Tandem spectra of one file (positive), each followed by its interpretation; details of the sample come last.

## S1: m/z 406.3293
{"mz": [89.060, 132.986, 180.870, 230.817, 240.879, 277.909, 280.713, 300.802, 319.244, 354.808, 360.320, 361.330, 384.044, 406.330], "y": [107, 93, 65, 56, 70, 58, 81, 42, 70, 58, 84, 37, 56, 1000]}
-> Best ion formula, uncertain: C25H44NO3+. This scan alone may not settle the call. Retention time: 5.5 min.

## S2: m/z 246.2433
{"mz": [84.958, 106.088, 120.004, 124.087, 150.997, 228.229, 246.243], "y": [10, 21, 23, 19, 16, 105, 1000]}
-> Ion formula C14H32NO2+; adduct and structure open. Likely class: Fatty Acyls. This scan alone may not settle the call. Retention time: 3.3 min.
Peak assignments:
246.243 precursor
228.229 C14H30NO+ loss of H2O

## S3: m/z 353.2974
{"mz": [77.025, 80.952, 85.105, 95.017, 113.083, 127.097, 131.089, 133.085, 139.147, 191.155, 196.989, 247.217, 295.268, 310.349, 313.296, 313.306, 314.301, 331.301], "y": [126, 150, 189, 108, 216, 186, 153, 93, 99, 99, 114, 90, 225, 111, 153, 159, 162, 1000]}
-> Low-mass fragments fit 139.147 C10H19+. Formula: undetermined. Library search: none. Retention time: 4.8 min.

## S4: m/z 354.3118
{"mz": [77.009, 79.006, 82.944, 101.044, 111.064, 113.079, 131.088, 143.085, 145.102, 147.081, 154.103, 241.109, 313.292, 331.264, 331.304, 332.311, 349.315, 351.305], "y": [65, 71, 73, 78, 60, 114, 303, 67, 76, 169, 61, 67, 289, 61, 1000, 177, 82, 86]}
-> Best ion formula, uncertain: C23H41NNa+. This ion alone may not settle the call. Much of the strong signal is not assigned to this ion. Retention time: 5.4 min.

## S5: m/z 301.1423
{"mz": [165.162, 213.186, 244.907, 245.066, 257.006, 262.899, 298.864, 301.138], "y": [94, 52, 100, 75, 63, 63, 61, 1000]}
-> Best ion formula, uncertain: C16H22NaO4+. This scan alone may not settle the call. Retention time: 4.7 min.

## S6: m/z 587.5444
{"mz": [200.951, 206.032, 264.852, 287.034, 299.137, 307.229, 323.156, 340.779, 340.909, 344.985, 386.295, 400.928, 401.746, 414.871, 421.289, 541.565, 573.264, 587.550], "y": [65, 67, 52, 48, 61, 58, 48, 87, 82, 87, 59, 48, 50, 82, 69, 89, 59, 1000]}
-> Ion formula C36H72N2NaO2+; adduct and structure open. This ion alone may not settle the call. Retention time: 5.3 min.

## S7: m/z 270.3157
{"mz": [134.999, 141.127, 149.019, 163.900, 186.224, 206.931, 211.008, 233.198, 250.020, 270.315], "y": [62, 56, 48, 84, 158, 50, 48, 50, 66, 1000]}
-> Best ion formula, uncertain: C18H40N+. Retention time: 4.2 min.

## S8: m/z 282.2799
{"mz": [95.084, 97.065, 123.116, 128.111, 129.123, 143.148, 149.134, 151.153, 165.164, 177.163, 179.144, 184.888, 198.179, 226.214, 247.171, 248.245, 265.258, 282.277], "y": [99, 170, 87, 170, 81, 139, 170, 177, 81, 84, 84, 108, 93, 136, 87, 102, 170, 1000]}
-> Ion formula C18H36NO+; adduct and structure open. This scan alone may not settle the call. Retention time: 5.2 min.

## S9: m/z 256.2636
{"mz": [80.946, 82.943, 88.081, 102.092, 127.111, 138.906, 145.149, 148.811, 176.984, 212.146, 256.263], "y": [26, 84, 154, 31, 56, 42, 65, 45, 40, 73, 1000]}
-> Best ion formula, uncertain: C16H34NO+. This scan alone may not settle the call. Retention time: 5.1 min.

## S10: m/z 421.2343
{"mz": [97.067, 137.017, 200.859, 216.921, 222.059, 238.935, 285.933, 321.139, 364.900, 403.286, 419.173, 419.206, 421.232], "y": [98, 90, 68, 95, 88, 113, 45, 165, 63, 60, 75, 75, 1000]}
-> Best ion formula, uncertain: C18H39NaO7P+. This scan alone may not settle the call. Retention time: 4.6 min.

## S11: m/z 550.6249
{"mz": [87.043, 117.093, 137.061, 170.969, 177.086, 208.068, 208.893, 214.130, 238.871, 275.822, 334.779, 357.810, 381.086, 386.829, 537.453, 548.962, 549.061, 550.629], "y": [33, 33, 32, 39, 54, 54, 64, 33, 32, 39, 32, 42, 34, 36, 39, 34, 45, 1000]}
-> Best ion formula, uncertain: C38H80N+. This scan alone may not settle the call. Retention time: 5.8 min.

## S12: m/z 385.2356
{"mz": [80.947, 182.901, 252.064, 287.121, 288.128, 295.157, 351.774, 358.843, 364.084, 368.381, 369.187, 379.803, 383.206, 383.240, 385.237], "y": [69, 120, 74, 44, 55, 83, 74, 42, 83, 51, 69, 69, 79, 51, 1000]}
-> Ion formula C22H34NaO4+; adduct and structure open. This ion alone may not settle the call. Retention time: 5.6 min.

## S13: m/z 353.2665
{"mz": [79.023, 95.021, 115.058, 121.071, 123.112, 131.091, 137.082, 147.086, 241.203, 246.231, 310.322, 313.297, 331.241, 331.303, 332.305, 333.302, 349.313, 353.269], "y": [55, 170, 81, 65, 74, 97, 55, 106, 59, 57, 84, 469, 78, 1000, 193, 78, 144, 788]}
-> Best ion formula, uncertain: C19H38NaO4+. This ion alone may not settle the call. Much of the strong signal is not assigned to this ion. Retention time: 5.2 min.

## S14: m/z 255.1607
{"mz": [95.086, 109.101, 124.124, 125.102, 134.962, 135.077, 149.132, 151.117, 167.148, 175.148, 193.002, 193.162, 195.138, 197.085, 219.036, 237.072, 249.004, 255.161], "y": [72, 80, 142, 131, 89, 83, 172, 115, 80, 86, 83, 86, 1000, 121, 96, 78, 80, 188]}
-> Ion C14H23O4+, likely [M+H]+ of C14H22O4; structure open. This scan alone may not settle the call. Retention time: 3.6 min.
Peak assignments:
195.138 C12H19O2+ loss of C2H4O2
175.148 C13H19+ loss of CH4O4
149.132 C11H17+
109.101 C8H13+
95.086 C7H11+

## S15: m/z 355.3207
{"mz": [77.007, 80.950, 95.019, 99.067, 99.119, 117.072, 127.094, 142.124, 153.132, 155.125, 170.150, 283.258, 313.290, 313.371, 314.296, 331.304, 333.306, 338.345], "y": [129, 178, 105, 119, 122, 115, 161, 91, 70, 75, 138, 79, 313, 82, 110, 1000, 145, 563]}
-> Best ion formula, uncertain: C22H43O3+. This ion alone may not settle the call. Much of the strong signal is not assigned to this ion. Retention time: 5.2 min.

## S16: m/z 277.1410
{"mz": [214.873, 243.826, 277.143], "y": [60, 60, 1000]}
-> Best ion formula, uncertain: C16H21O4+. This scan alone may not settle the call. Retention time: 3.6 min.

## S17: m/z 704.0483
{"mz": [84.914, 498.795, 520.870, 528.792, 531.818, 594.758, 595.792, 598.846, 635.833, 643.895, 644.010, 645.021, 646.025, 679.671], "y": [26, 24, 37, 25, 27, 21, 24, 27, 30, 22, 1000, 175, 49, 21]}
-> Tentative formulas, best first: C18H21F3N3O23+ (score 0.99, explains 50%). The first would be C18H20F3N3O23 as [M+H]+. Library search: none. Retention time: 0.2 min.

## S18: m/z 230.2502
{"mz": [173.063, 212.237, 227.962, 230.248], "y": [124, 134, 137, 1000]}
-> Best ion formula, uncertain: C14H32NO+. This scan alone may not settle the call. Retention time: 3.7 min.

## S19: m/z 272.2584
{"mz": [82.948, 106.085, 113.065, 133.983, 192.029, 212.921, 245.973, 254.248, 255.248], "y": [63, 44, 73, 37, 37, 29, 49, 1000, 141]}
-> Losses from the precursor: H2O to 254.248. Tentative formulas, best first: C16H34NO2+ (score 0.72, explains 42%). The first would be C16H33NO2 as [M+H]+. Under C16H34NO2+: peaks explained: 254.248 C16H32NO+, 106.085 C4H12NO2+. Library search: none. Retention time: 3.8 min.

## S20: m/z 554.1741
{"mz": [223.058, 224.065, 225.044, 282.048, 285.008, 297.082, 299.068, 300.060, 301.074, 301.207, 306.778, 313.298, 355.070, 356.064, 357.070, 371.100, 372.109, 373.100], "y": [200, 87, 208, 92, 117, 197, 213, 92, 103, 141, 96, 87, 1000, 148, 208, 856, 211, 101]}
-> Reads as siloxane background ion. This scan alone may not settle the call. Retention time: 5.4 min.

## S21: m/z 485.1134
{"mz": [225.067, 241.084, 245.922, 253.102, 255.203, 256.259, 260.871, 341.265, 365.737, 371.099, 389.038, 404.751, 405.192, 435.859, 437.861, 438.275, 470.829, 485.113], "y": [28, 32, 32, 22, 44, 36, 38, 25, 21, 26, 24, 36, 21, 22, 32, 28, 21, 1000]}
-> Best ion formula, uncertain: C23H21F3N2NaO3S+. This ion alone may not settle the call. Retention time: 5.1 min.

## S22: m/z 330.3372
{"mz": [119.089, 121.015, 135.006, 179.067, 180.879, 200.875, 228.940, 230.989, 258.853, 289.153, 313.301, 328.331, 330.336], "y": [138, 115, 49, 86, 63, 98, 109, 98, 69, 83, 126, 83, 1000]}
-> Best ion formula, uncertain: C20H44NO2+. This scan alone may not settle the call. Retention time: 4.4 min.

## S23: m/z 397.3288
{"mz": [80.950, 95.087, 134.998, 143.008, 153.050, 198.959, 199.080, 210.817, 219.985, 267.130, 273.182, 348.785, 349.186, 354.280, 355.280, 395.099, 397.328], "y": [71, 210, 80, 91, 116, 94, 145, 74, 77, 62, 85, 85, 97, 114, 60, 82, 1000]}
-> Best ion formula, uncertain: C22H46NaO4+. This ion alone may not settle the call. Retention time: 5.7 min.

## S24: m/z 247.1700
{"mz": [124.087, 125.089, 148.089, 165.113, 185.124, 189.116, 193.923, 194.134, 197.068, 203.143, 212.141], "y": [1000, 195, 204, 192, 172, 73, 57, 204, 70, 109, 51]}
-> Best ion formula, uncertain: C16H23O2+. This scan alone may not settle the call. Retention time: 5.2 min.
Peak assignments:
203.143 C14H19O+ loss of C2H4O

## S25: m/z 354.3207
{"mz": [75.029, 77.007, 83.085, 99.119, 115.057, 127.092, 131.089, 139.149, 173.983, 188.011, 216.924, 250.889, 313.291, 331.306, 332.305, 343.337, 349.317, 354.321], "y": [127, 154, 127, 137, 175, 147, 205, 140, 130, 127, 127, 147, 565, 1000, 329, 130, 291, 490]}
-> Low-mass fragments fit 139.149 C10H19+, 83.085 C6H11+. Formula: undetermined. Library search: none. Retention time: 5.1 min.

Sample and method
Organism: Homo sapiens
Instrument: maXis
Study: DrugMetabolism
